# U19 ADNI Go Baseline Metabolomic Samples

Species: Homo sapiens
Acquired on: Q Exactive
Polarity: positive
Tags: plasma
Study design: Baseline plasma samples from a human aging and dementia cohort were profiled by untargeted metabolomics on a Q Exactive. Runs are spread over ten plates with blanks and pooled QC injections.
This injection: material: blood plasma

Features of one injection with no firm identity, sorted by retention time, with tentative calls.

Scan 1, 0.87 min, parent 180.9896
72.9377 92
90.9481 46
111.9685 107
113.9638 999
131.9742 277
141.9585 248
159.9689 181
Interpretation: Likely inorganic or metal-containing ion.

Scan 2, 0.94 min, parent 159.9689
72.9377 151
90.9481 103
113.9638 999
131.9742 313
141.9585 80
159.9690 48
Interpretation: Likely inorganic or metal-containing ion.

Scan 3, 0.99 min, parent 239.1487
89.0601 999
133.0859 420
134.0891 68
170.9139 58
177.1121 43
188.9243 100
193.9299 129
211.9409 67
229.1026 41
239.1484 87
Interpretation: Ion C10H23O6+, likely [M+H]+ of C10H22O6; structure open.
Candidates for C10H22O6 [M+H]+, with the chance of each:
  pentaethylene glycol, OCCOCCOCCOCCOCCO (44%)
  not listed (56%)
Peaks:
  89.0601 = C4H9O2+
  133.0859 = C6H13O3+
  177.1121 = C8H17O4+ (loss of C2H6O2)
  239.1484 = precursor

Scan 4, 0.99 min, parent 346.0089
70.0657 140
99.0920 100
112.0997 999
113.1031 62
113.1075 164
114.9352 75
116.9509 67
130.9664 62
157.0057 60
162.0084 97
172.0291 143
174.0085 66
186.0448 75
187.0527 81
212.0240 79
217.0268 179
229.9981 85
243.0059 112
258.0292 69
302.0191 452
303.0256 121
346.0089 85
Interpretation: Mass differences fit CO2 to 302.0191. Small ions: 113.1075 C6H13N2+, 99.0920 C5H11N2+. No confident formula. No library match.

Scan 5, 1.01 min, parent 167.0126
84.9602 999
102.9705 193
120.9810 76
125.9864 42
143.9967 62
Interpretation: Likely inorganic or metal-containing ion.

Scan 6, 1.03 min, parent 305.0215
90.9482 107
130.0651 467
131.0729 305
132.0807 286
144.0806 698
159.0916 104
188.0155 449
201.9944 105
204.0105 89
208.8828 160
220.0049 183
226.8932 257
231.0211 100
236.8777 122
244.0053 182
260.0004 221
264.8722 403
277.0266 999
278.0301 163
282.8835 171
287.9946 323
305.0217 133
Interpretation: Reads as iron adduct ion (FeC12H13N2O4+).

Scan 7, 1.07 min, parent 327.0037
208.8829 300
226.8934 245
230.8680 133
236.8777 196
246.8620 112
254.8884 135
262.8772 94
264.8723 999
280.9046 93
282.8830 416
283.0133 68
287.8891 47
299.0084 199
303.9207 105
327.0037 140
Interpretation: Likely inorganic or metal-containing ion.

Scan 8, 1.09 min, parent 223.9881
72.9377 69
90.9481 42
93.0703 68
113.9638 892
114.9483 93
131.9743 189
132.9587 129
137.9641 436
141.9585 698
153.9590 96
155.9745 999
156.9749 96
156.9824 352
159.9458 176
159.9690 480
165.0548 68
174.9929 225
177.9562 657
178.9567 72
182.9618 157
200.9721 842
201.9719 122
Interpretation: Likely inorganic or metal-containing ion.

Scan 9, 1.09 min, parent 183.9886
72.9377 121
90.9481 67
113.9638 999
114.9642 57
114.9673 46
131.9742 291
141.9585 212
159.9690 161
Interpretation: Likely inorganic or metal-containing ion.

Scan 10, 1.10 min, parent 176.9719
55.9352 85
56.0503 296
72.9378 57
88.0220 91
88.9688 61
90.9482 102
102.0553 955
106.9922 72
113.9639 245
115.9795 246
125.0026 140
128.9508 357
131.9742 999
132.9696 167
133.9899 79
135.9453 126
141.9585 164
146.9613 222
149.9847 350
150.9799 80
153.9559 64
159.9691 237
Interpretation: Likely inorganic or metal-containing ion.

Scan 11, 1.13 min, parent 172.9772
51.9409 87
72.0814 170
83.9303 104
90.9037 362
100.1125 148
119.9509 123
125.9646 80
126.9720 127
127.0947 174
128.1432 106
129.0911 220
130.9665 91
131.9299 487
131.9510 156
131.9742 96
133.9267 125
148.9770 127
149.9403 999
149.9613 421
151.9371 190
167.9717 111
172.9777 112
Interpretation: Likely inorganic or metal-containing ion.

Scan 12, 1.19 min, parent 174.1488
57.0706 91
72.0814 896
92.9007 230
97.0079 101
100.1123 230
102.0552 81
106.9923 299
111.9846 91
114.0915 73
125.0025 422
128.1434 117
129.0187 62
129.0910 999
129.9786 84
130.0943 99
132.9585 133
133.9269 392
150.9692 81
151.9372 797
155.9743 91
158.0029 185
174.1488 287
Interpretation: Ion C9H20NO2+, likely [M+H]+ of C9H19NO2; structure open. Some main peaks are unassigned, so the spectrum may be mixed.

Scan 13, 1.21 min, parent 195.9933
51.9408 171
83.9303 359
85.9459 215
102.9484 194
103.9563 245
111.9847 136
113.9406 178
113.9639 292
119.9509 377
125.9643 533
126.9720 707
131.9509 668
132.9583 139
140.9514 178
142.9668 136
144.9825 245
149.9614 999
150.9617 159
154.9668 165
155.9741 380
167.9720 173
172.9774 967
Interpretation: Likely inorganic or metal-containing ion.

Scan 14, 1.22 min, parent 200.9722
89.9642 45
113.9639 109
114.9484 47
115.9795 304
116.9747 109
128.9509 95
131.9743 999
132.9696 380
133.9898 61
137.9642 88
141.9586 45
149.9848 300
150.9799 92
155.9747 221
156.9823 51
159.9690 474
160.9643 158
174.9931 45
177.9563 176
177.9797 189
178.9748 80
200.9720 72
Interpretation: Reads as iron adduct ion (FeC5H7NO4+).

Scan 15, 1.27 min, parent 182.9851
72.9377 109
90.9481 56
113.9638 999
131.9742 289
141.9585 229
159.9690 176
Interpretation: Likely inorganic or metal-containing ion.
